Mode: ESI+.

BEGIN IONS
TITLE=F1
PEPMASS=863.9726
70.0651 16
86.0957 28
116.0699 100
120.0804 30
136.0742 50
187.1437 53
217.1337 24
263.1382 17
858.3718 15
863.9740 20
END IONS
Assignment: By mass alone: 120.0804 C8H10N+, 116.0699 C5H10NO2+, 86.0957 C5H12N+, 70.0651 C4H8N+. Commonly read as 120.0804 (phenylalanine immonium), 86.0957 (leucine or isoleucine immonium), 70.0651 (proline immonium), though other structures fit. tR 4.4 min.

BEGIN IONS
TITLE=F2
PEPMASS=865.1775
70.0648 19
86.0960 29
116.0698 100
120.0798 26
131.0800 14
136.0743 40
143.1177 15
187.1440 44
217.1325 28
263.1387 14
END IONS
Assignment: By mass alone: 131.0800 C5H11N2O2+, 116.0698 C5H10NO2+, 86.0960 C5H12N+, 70.0648 C4H8N+. Commonly read as 86.0960 (leucine or isoleucine immonium), 70.0648 (proline immonium), though other structures fit. tR 4.4 min.

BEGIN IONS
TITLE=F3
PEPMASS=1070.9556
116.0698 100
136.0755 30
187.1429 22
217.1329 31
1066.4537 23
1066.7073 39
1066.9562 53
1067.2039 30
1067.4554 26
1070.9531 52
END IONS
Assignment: By mass alone: 116.0698 C5H10NO2+. tR 4.5 min.

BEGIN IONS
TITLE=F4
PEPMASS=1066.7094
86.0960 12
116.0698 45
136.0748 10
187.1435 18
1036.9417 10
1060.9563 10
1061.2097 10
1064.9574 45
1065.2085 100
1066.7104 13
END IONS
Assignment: By mass alone: 116.0698 C5H10NO2+, 86.0960 C5H12N+. tR 4.5 min.

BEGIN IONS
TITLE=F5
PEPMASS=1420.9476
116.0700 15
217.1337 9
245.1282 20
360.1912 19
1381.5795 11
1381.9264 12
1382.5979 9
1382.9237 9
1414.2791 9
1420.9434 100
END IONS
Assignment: By mass alone: 116.0700 C5H10NO2+. tR 4.5 min.

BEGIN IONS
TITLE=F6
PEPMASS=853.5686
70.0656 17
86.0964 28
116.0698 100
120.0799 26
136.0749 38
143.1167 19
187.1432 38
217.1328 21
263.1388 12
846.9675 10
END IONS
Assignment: By mass alone: 120.0799 C8H10N+, 116.0698 C5H10NO2+, 86.0964 C5H12N+, 70.0656 C4H8N+. Commonly read as 120.0799 (phenylalanine immonium), 86.0964 (leucine or isoleucine immonium), 70.0656 (proline immonium), though other structures fit. tR 4.5 min.

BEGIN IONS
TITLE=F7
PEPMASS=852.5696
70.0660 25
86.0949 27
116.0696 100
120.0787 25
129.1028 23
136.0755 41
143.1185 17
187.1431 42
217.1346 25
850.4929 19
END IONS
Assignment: By mass alone: 143.1185 C7H15N2O+, 129.1028 C6H13N2O+, 116.0696 C5H10NO2+, 86.0949 C5H12N+, 70.0660 C4H8N+. Commonly read as 86.0949 (leucine or isoleucine immonium), 70.0660 (proline immonium), though other structures fit. tR 4.6 min.

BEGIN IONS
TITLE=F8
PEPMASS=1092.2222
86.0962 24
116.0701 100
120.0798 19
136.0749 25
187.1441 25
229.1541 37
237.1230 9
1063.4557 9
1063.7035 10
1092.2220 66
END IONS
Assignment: By mass alone: 116.0701 C5H10NO2+, 86.0962 C5H12N+. Commonly read as 86.0962 (leucine or isoleucine immonium), though other structures fit. tR 4.7 min.

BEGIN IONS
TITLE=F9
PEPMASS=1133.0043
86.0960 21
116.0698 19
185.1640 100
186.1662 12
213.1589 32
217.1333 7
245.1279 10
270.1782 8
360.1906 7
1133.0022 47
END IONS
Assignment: By mass alone: 116.0698 C5H10NO2+, 86.0960 C5H12N+. Commonly read as 86.0960 (leucine or isoleucine immonium), though other structures fit. tR 4.7 min.

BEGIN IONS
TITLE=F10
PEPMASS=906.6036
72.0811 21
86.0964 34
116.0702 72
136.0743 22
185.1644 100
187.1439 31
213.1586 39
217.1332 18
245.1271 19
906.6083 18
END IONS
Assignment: By mass alone: 116.0702 C5H10NO2+, 86.0964 C5H12N+, 72.0811 C4H10N+. Commonly read as 86.0964 (leucine or isoleucine immonium), though other structures fit. tR 4.8 min.

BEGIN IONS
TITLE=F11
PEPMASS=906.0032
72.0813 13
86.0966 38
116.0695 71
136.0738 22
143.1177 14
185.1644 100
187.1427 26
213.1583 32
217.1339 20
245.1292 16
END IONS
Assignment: By mass alone: 116.0695 C5H10NO2+, 86.0966 C5H12N+, 72.0813 C4H10N+. Commonly read as 86.0966 (leucine or isoleucine immonium), though other structures fit. tR 4.8 min.

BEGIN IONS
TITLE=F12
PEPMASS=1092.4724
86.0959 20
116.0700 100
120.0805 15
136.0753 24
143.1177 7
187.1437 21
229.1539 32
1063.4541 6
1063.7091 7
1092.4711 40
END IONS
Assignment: By mass alone: 120.0805 C8H10N+, 116.0700 C5H10NO2+, 86.0959 C5H12N+. Commonly read as 86.0959 (leucine or isoleucine immonium), though other structures fit. tR 4.8 min.

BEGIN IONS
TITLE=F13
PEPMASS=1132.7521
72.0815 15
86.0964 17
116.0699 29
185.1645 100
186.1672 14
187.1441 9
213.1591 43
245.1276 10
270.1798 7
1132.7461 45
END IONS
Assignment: By mass alone: 116.0699 C5H10NO2+, 86.0964 C5H12N+, 72.0815 C4H10N+. Commonly read as 86.0964 (leucine or isoleucine immonium), though other structures fit. tR 4.8 min.

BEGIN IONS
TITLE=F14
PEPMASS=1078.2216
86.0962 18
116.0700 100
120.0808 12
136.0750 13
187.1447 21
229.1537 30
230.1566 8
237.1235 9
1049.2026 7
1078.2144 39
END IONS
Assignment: By mass alone: 120.0808 C8H10N+, 116.0700 C5H10NO2+, 86.0962 C5H12N+. Commonly read as 86.0962 (leucine or isoleucine immonium), though other structures fit. tR 4.8 min.

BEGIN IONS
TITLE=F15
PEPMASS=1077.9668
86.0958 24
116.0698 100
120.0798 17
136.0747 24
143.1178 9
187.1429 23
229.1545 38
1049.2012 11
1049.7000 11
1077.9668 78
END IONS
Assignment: By mass alone: 120.0798 C8H10N+, 116.0698 C5H10NO2+, 86.0958 C5H12N+. Commonly read as 120.0798 (phenylalanine immonium), 86.0958 (leucine or isoleucine immonium), though other structures fit. tR 4.8 min.

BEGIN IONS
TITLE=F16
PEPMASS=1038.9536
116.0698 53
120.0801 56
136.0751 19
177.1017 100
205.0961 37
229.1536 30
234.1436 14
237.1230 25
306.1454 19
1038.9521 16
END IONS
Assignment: By mass alone: 120.0801 C8H10N+, 116.0698 C5H10NO2+. Commonly read as 120.0801 (phenylalanine immonium), though other structures fit. tR 4.8 min.

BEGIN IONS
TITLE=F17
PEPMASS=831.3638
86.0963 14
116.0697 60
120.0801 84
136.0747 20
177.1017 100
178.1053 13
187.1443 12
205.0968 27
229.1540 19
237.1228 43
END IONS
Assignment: By mass alone: 120.0801 C8H10N+, 116.0697 C5H10NO2+, 86.0963 C5H12N+. Commonly read as 120.0801 (phenylalanine immonium), though other structures fit. tR 4.8 min.

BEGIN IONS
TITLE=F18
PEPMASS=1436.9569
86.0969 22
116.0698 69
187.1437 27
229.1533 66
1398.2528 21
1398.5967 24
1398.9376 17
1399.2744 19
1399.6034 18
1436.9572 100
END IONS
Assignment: By mass alone: 116.0698 C5H10NO2+, 86.0969 C5H12N+. Commonly read as 86.0969 (leucine or isoleucine immonium), though other structures fit. tR 4.9 min.

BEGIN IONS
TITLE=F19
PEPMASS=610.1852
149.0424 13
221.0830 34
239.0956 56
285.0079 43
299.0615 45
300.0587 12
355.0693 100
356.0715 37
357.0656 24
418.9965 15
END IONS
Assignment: Likely siloxane background ion. (p = 0.95). tR 11.1 min.

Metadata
Source: Solanum tuberosum
MS platform: maXis
Preparation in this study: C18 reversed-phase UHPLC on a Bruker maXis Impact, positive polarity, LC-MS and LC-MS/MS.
Sample: method: C18 RP-UHPLC, positive mode, maXis Impact
Dataset: Food potato 2018
Repository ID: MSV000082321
